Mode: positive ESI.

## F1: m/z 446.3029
109.0049 4, 126.0315 6 C2H9NO3P+, 137.0000 4, 164.0473 12 C5H11NO3P+, 165.0313 13 C5H10O4P+,
182.0578 100 C5H13NO4P+, 183.0614 6
Annotation?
Ion formula probably C23H45NO5P+. It comes off at 18.4 min.

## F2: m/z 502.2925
67.0538 10 C5H7+, 69.0698 9 C5H9+, 79.0538 8 C6H7+, 81.0696 19 C6H9+, 86.0963 100 C5H12N+,
91.0542 14 C7H7+, 93.0695 16 C7H9+, 95.0853 25 C7H11+, 97.0642 5 C6H9O+, 104.1070 19 C5H14NO+,
105.0698 13 C8H9+, 107.0854 13 C8H11+, 109.1011 8 C8H13+, 119.0859 19 C9H11+, 121.1013 14 C9H13+,
122.8344 4, 124.9998 39 C2H6O4P+, 129.0543 9 C6H9O3+, 131.0862 5 C10H11+, 133.1011 15 C10H13+,
135.0410 4, 140.9802 4, 144.1018 7 C7H14NO2+, 147.1167 8 C11H15+, 159.1173 5 C12H15+,
161.1319 9 C12H17+, 163.0157 67 C5H8O4P+, 181.0257 13 C5H10O5P+, 184.0738 20 C5H15NO4P+, 203.1801 12 C15H23+,
330.2812 8, 361.2788 13, 430.2891 5, 443.0105 7, 443.2574 27,
466.3593 6
What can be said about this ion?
Ion formula probably C25H45NO7P+. Class: Glycerophospholipids. It comes off at 17.7 min.

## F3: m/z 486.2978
58.0630 4, 58.9916 4, 67.0538 7 C5H7+, 68.9442 4, 76.0919 4,
77.0527 4, 79.0537 5 C6H7+, 81.0699 5 C6H9+, 91.0541 10 C7H7+, 93.0697 8 C7H9+,
95.0854 9 C7H11+, 105.0697 10 C8H9+, 107.0850 9 C8H11+, 109.0047 4 C2H6O3P+, 109.1011 5 C8H13+,
117.0697 7 C9H9+, 119.0855 5 C9H11+, 121.1012 5 C9H13+, 126.0312 26 C2H9NO3P+, 133.1010 9 C10H13+,
147.1145 4, 164.0467 23 C5H11NO3P+, 165.0308 15 C5H10O4P+, 182.0575 100 C5H13NO4P+, 203.1783 7,
361.2772 4, 382.8722 6, 397.8087 6, 401.8588 4, 438.2024 4,
456.4855 4, 474.3423 4
Annotation?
Ion C25H45NO6P+, likely [M+H]+ of C25H44NO6P; structure open. This scan alone may not settle the call. It comes off at 17.8 min.

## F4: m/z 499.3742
70.0650 13 C4H8N+, 71.0491 2, 99.0916 5 C5H11N2+, 114.0549 2, 116.0706 52 C5H10NO2+,
128.0706 61 C6H10NO2+, 145.0972 4, 149.0234 15 C8H5O3+, 153.0661 3, 155.0817 9 C7H11N2O2+,
158.0813 5 C7H12NO3+, 171.0767 2, 173.0922 100 C7H13N2O3+, 174.0762 3, 174.0955 3,
189.0547 4, 191.1029 18 C7H15N2O4+, 199.0716 3, 207.0646 4, 217.0856 4,
389.3538 4, 406.3316 8 C25H44NO3+ (C2H7NO3 lost), 407.3701 2, 424.3421 2
Identity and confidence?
Ion C27H51N2O6+, likely [M+H]+ of C27H50N2O6; structure open. It comes off at 18.1 min.

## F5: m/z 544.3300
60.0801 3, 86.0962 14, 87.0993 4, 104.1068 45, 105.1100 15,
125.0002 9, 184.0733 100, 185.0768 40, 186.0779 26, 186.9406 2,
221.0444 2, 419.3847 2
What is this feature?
Ion formula probably C28H49NO7P+. The selected precursor is its M+2 isotope peak. It comes off at 17.2 min.

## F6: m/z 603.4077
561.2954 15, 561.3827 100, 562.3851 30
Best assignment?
Composition C30H60NaO10+; not identified further. This ion alone may not settle the call. It comes off at 18.5 min.

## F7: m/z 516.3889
86.0974 3, 104.1068 100 C5H14NO+, 105.1101 5, 132.1019 30 C6H14NO2+, 178.1075 11 C7H16NO4+,
252.1440 2, 516.3895 25 C28H54NO7+ (precursor)
Which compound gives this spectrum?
Tentatively LDGCC 18:1, CCCCCCCCC=CCCCCCCCC(=O)OCC(O)COC(OCC[N+](C)(C)C)C(=O)[O-] or a related isomer (C28H53NO7, [M+H]+). It comes off at 17.7 min.
Ranked candidates for C28H53NO7 [M+H]+: LDGCC 18:1, CCCCCCCCC=CCCCCCCCC(=O)OCC(O)COC(OCC[N+](C)(C)C)C(=O)[O-]: 63%; not listed: 37%

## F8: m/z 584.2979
56.0489 14 C3H6N+, 67.0540 38 C5H7+, 69.0693 9 C5H9+, 79.0541 51 C6H7+, 81.0698 44 C6H9+,
91.0540 64 C7H7+, 93.0696 68 C7H9+, 95.0488 15 C6H7O+, 95.0854 43 C7H11+, 102.0549 100 C4H8NO2+,
105.0697 62 C8H9+, 107.0854 44 C8H11+, 109.1012 16 C8H13+, 117.0698 37 C9H9+, 119.0854 49 C9H11+,
121.1011 26 C9H13+, 129.0696 19 C10H9+, 131.0856 46 C10H11+, 133.1011 30 C10H13+, 135.1160 11 C10H15+,
143.0857 16 C11H11+, 145.1013 29 C11H13+, 147.0798 10 C10H11O+, 147.1168 20 C11H15+, 157.1009 14 C12H13+,
159.1171 20 C12H15+, 161.0950 7 C11H13O+, 161.1318 11 C12H17+, 169.1007 9 C13H13+, 171.1166 7 C13H15+,
173.1319 10 C13H17+, 183.1166 9 C14H15+, 255.0842 9, 256.0856 7, 385.2739 59 C25H37O3+ (C4H10NO6P lost),
412.2902 9
Annotation?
Ion formula probably C29H47NO9P+. It comes off at 19.3 min.

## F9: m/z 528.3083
67.0538 3, 69.0695 2, 71.0726 8, 79.0540 4, 81.0696 5 C6H9+,
86.0961 100 C5H12N+, 87.0996 5, 91.0541 3, 93.0696 8 C7H9+, 95.0853 7 C7H11+,
105.0695 4, 107.0851 6 C8H11+, 109.1007 4, 119.0856 2, 121.1010 6 C9H13+,
124.9996 35 C2H6O4P+, 131.0855 3, 133.1009 3, 135.1170 4, 143.0103 2,
163.0154 59 C5H8O4P+, 163.1479 4 C12H19+, 164.0189 3, 181.0261 14 C5H10O5P+, 184.0730 18 C5H15NO4P+,
193.0495 2, 469.2719 16 C25H42O6P+ (C2H5NO lost), 470.2888 3
Which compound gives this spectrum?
A weak lead: LPE 22:5, C27H46NO7P, [M+H]+. This scan alone may not settle the call. It comes off at 18.3 min.

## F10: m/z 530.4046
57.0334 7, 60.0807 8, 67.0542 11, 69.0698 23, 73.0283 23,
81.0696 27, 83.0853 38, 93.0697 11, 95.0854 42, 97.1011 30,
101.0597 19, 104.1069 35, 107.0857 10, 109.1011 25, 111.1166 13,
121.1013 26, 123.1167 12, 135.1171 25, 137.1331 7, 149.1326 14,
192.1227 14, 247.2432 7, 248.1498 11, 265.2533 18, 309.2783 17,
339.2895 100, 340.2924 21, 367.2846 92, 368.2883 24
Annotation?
Formula candidates: C29H56NO7+ (score 0.77, explains 91%). Under C29H56NO7+: peaks explained: 367.2846 C22H39O4+, 339.2895 C21H39O3+, 309.2783 C20H37O2+, 265.2533 C18H33O+, 248.1498 C11H22NO5+, 192.1227 C8H18NO4+, 149.1326 C11H17+, 137.1331 C10H17+, 135.1171 C10H15+, 123.1167 C9H15+, 121.1013 C9H13+, 111.1166 C8H15+, 109.1011 C8H13+, 107.0857 C8H11+, 104.1069 C5H14NO+, 101.0597 C5H9O2+, 97.1011 C7H13+, 95.0854 C7H11+, 93.0697 C7H9+, 83.0853 C6H11+, 81.0696 C6H9+, 73.0283 C3H5O2+, 69.0698 C5H9+, 67.0542 C5H7+, 60.0807 C3H10N+, 57.0334 C3H5O+. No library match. It comes off at 17.9 min.

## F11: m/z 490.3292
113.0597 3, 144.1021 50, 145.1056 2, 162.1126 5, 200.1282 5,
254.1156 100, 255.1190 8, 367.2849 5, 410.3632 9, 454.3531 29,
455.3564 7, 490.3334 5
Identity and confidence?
Formula candidates: C25H49NO6P+ (score 0.70, explains 69%). If right, neutral C25H48NO6P, [M+H]+. Under C25H49NO6P+: main product ions: 410.3632 C25H48NO3+, 254.1156 C9H21NO5P+, 200.1282 C10H18NO3+, 162.1126 C7H16NO3+, 144.1021 C7H14NO2+. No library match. It comes off at 19.0 min.

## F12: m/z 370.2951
71.0857 24 C5H11+, 89.0598 30, 95.0856 23 C7H11+, 121.0647 75 C8H9O+, 165.0916 51 C10H13O2+,
325.3331 37, 328.0844 25, 360.0004 100, 361.0082 31
What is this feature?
Ion C21H40NO4+, likely [M+NH4]+ of C21H36O4; structure open. It comes off at 19.5 min.
Ranked candidates for C21H36O4 [M+NH4]+: 2-[2-[2-(4-nonylphenoxy)ethoxy]ethoxy]ethanol, CCCCCCCCCc1ccc(OCCOCCOCCO)cc1: 18%; not listed: 82%

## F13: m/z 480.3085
95.0853 2, 97.0645 3, 100.1115 2, 113.0596 6 C6H9O2+, 144.1020 100 C7H14NO2+,
162.1125 13 C7H16NO3+, 200.1291 9, 218.1390 5 C10H20NO4+, 298.0723 2, 339.2872 8,
393.2995 8, 436.3796 20
Identity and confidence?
Ion C23H47NO7P+, likely [M+H]+ of C23H46NO7P; structure open. This scan alone may not settle the call. It comes off at 18.3 min.

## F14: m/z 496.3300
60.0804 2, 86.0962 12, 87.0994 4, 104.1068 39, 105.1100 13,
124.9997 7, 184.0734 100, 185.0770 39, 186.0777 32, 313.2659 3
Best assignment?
Fragments with one fitting formula: 104.1068 C5H14NO+, 86.0962 C5H12N+. Commonly read as 104.1068 (choline), though other structures fit. Formula: undetermined. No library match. It comes off at 17.3 min.

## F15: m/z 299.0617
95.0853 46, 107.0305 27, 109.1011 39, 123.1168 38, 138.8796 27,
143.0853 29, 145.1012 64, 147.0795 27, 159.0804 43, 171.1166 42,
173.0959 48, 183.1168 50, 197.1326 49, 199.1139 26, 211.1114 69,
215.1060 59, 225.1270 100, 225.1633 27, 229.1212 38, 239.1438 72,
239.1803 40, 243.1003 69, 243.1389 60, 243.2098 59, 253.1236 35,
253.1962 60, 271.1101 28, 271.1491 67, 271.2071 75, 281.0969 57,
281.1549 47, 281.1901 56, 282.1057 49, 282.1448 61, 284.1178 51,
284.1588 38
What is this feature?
Fragments with one fitting formula: 95.0853 C7H11+. Formula: undetermined. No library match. It comes off at 19.2 min.

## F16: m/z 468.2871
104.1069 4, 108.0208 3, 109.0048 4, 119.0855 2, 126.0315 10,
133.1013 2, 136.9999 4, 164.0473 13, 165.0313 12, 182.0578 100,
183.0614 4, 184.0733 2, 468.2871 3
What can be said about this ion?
Formula candidates: C25H43NO5P+ (score 0.36, explains 96%). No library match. It comes off at 17.8 min.

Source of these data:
Source given for the study: environmental samples
Instrument: Q Exactive
Study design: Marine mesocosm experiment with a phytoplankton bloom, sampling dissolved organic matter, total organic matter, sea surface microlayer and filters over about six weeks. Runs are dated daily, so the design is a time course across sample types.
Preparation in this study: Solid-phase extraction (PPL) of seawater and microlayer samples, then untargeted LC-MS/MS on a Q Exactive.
Extract: solid-phase extraction (PPL)
Material: total organic matter
Setting: seaspray mesocosm
Title: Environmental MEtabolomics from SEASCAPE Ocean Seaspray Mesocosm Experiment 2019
